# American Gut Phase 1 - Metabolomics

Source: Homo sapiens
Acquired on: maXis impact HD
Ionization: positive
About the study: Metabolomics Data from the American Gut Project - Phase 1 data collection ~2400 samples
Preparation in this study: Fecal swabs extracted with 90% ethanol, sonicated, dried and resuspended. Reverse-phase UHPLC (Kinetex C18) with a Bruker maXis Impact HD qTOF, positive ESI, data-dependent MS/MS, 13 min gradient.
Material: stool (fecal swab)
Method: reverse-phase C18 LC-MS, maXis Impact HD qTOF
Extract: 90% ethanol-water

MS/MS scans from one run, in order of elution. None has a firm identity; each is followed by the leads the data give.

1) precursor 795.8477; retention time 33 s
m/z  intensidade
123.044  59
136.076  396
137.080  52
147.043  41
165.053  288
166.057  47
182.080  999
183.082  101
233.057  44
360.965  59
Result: Fragments with one fitting formula: 136.076 C8H10NO+, 123.044 C7H7O2+. Formula: undetermined. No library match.

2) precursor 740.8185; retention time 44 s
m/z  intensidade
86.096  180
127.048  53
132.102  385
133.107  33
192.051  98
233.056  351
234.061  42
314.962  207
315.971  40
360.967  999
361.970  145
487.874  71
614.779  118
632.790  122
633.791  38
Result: Fragments with one fitting formula: 132.102 C6H14NO2+, 86.096 C5H12N+. Formula: undetermined. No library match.

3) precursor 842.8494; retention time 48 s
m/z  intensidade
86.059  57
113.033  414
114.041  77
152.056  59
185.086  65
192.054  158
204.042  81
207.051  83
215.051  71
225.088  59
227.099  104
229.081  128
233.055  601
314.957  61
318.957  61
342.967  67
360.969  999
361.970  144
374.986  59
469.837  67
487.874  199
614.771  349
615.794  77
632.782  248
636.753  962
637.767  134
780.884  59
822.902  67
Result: Formula: undetermined. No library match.

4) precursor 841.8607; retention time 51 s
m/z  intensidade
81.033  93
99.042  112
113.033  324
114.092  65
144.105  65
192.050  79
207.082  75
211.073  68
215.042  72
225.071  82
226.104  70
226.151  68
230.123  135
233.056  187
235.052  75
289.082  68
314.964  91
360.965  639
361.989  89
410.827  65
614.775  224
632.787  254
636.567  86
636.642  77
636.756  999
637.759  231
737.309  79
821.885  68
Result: Formula: undetermined. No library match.

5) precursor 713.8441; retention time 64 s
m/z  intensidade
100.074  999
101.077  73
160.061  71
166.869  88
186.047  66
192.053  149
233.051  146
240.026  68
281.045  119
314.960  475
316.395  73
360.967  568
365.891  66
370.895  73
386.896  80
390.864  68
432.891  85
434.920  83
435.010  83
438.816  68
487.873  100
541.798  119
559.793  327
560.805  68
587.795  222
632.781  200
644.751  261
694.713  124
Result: Fragments with one fitting formula: 160.061 C7H6N5+. Formula: undetermined. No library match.

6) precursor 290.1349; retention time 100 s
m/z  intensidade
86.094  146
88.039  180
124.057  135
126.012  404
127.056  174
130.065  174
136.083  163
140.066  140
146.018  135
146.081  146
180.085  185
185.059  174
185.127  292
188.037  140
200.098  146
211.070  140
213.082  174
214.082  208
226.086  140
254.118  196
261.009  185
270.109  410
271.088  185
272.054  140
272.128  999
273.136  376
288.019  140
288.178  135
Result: Fragments with one fitting formula: 146.081 C6H12NO3+, 88.039 C3H6NO2+. Formula: undetermined. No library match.

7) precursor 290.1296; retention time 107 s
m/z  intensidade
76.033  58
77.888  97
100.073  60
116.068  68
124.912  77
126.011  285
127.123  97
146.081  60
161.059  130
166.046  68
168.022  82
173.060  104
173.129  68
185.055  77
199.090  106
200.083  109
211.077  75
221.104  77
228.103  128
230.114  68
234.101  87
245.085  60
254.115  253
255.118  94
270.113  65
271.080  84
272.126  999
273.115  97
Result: Fragments with one fitting formula: 127.123 C7H15N2+. Formula: undetermined. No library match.

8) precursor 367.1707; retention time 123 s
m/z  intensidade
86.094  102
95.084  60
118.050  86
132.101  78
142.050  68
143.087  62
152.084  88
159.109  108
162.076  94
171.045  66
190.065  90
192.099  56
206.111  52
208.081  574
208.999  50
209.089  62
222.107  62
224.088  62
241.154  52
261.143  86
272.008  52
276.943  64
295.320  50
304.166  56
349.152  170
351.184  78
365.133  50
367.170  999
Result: Fragments with one fitting formula: 142.050 C6H8NO3+, 132.101 C6H14NO2+, 118.050 C4H8NO3+. Formula: undetermined. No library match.

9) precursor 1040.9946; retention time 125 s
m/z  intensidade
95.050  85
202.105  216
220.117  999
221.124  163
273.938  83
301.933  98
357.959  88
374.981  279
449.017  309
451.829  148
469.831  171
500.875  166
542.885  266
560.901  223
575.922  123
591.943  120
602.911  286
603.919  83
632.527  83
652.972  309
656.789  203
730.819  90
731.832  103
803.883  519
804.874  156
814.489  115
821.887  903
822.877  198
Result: Assigned ions: 822.877 C58H112N+, 220.117 C9H18NO5+. Ion formula probably C68H130NO5+.

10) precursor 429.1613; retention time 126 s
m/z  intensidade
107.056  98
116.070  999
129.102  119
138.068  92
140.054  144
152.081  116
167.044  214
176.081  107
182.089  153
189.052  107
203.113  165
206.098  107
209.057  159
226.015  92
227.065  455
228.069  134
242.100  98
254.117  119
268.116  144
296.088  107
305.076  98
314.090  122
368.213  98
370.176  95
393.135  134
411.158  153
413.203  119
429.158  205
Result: Fragments with one fitting formula: 152.081 C7H10N3O+, 129.102 C6H13N2O+, 116.070 C5H10NO2+. Formula: undetermined. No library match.

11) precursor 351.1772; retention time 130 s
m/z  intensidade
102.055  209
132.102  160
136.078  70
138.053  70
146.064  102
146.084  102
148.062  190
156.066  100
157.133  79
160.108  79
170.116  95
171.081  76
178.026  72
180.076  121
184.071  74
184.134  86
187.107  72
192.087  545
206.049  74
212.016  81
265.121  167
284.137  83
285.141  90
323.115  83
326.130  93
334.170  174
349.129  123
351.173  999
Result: Ion formula probably C14H27N2O8+. This scan alone may not settle the call.

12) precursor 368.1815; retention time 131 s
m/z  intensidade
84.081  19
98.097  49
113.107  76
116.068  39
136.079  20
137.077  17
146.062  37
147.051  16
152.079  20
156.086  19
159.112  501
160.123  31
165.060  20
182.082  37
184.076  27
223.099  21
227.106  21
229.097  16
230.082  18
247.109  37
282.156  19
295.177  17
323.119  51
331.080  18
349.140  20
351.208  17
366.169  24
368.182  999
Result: Peaks explained: 227.106 C15H15O2+, 159.112 C7H15N2O2+, 113.107 C6H13N2+, 98.097 C6H12N+. Ion formula probably C17H26N3O6+. Estimated probability 0.58.
Chance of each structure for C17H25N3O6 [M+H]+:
Ser-Val-Tyr, CC(C)C(NC(=O)C(N)CO)C(=O)NC(Cc1ccc(O)cc1)C(=O)O 38%
Val-Ser-Tyr, CC(C)C(N)C(=O)NC(CO)C(=O)NC(Cc1ccc(O)cc1)C(=O)O 5%
none of these 57%

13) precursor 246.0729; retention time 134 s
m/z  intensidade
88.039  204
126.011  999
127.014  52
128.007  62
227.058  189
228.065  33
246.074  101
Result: Reads as iron adduct ion (FeC10H22OS+). Estimated probability 0.53.

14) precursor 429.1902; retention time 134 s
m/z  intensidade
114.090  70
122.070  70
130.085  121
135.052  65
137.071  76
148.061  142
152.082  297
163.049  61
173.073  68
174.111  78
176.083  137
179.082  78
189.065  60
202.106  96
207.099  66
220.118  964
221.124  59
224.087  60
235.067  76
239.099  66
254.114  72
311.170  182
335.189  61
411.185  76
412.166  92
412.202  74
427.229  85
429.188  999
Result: Fragments with one fitting formula: 148.061 C6H6N5+, 137.071 C7H9N2O+. Formula: undetermined. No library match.

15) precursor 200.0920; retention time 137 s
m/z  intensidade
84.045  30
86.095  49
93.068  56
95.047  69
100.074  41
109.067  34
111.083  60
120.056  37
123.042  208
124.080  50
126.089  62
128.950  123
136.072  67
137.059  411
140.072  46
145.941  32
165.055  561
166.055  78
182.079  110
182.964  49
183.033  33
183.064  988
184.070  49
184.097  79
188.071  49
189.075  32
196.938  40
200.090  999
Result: Neutral losses: H2O + NH3 to 165.055. Ion formula probably C9H14NO4+. This scan alone may not settle the call. Estimated probability 0.90.
